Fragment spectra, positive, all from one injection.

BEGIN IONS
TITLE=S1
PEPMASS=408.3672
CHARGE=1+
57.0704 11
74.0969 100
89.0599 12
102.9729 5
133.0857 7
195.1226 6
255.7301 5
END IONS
Small ions: 133.0857 C6H13O3+, 89.0599 C4H9O2+, 74.0969 C4H12N+, 57.0704 C4H9+. Retention 405 s.

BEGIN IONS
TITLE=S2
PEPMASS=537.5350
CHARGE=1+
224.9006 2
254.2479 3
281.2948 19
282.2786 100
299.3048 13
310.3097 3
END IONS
[M+H]+ of C34H68N2O2; probably N-[2-(hexadecanoylamino)ethyl]hexadecanamide, CCCCCCCCCCCCCCCC(=O)NCCNC(=O)CCCCCCCCCCCCCCC or a near isomer. Retention 406 s.
Annotated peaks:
282.2786: C18H36NO+
281.2948: C18H37N2+
Ranked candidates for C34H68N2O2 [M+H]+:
N-[2-(hexadecanoylamino)ethyl]hexadecanamide, CCCCCCCCCCCCCCCC(=O)NCCNC(=O)CCCCCCCCCCCCCCC 72%
2-hexyl-N-[2-(2-hexyldecanoylamino)ethyl]decanamide, CCCCCCCCC(CCCCCC)C(=O)NCCNC(=O)C(CCCCCC)CCCCCCCC 4%
not listed 24%

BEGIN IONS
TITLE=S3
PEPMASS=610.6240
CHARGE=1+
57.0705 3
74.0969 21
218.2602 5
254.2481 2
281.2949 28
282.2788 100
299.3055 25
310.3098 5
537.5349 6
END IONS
Candidate ion formulas, none certain: C38H80N3O2+ (79% of fragment height). The first would be C38H79N3O2 as [M+H]+. Under C38H80N3O2+: fragments: 537.5349 C34H69N2O2+, 310.3098 C20H40NO+, 299.3055 C18H39N2O+, 282.2788 C18H36NO+, 281.2949 C18H37N2+, 74.0969 C4H12N+. Retention 407 s.

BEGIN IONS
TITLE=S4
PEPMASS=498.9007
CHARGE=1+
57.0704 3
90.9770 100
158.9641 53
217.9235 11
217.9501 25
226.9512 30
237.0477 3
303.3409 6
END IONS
Likely salt cluster ion: C7H3O10F6Na6+. Retention 407 s.

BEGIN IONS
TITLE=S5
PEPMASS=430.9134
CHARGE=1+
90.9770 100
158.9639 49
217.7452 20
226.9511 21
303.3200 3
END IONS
Likely salt cluster ion: C6H6O12Na7+. Retention 407 s.

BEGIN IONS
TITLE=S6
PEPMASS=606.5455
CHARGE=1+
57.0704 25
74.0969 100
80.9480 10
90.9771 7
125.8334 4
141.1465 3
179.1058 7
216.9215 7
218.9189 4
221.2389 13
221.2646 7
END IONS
Small ions: 74.0969 C4H12N+. Candidate ion formulas, none certain: C38H72NO4+ (26% of fragment height). Retention 407 s.

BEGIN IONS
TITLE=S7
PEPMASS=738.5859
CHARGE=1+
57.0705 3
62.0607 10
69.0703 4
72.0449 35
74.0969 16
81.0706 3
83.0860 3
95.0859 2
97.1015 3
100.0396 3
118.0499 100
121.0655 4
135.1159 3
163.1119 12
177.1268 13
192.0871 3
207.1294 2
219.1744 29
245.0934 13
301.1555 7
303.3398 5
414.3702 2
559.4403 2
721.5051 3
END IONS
Small ions: 163.1119 C11H15O+, 118.0499 C4H8NO3+, 74.0969 C4H12N+, 72.0449 C3H6NO+. Retention 408 s.

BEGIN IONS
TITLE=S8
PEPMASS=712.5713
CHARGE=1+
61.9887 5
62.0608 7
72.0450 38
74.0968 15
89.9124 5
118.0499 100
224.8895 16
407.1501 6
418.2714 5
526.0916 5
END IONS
Small ions: 118.0499 C4H8NO3+, 74.0968 C4H12N+. Candidate ion formulas, none certain: C41H78NO8+ (36% of fragment height). Retention 409 s.

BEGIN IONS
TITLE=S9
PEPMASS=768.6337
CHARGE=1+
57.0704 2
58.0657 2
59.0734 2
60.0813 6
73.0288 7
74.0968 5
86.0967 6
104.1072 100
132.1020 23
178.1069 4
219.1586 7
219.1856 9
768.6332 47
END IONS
Best ion formula, uncertain: C45H86NO8+. Retention 410 s.
Annotated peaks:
768.6332: precursor
219.1586: C11H23O4+
178.1069: C7H16NO4+
132.1020: C6H14NO2+
104.1072: C5H14NO+
86.0967: C5H12N+
74.0968: C4H12N+
73.0288: C3H5O2+
60.0813: C3H10N+

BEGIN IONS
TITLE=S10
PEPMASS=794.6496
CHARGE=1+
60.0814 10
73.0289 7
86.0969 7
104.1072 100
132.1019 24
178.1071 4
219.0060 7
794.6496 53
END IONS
Best ion formula, uncertain: C47H88NO8+. Retention 410 s.
Annotated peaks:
794.6496: precursor
178.1071: C7H16NO4+
132.1019: C6H14NO2+
104.1072: C5H14NO+
86.0969: C5H12N+
73.0289: C3H5O2+
60.0814: C3H10N+

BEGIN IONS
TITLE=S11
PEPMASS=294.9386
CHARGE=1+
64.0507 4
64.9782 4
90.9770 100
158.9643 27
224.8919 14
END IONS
Reads as inorganic or metal-containing ion. Retention 412 s.

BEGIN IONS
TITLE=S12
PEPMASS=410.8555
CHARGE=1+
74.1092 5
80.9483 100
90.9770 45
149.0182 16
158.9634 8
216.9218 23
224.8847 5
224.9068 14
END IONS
Reads as inorganic or metal-containing ion. Retention 412 s.

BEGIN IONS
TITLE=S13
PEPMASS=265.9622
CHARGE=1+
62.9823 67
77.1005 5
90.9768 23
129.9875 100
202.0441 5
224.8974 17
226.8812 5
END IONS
Reads as inorganic or metal-containing ion. Retention 413 s.

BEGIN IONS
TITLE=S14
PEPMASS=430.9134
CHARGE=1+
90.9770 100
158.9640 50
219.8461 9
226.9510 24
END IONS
Likely salt cluster ion: C6H6O12Na7+. Retention 413 s.

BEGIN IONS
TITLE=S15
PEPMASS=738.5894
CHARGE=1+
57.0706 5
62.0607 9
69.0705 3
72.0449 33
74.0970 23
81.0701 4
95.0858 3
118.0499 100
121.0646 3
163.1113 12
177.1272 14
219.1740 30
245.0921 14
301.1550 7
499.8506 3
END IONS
Small ions: 118.0499 C4H8NO3+, 74.0970 C4H12N+, 72.0449 C3H6NO+. Retention 414 s.

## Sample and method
Organism or sample type: Bacillus subtilis
Mass spectrometer: Q Exactive HF
Preparation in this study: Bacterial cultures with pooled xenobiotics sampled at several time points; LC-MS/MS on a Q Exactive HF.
Treatment: control (no xenobiotics)
Time: time point 0
Method: Q Exactive HF
Title: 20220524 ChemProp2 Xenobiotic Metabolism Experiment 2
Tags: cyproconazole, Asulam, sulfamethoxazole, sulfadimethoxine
